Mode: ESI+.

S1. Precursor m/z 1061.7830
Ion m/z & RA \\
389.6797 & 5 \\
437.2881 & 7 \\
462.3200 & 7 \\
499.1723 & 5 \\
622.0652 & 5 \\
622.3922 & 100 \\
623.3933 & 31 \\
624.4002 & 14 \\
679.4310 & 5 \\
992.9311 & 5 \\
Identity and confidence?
A weak lead: PI 53:4, C62H113O13P, [M+H-2H2O]+. RT 345 s.
Peak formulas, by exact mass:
- 679.4310 = C38H64O8P+

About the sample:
Organism or sample type: Cyanobacteria
Acquired on: maXis
Preparation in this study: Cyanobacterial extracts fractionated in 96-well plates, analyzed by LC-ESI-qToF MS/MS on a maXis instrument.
Method: LC-ESI-qToF MS/MS, maXis
Title: Cyanobacteria
Accession: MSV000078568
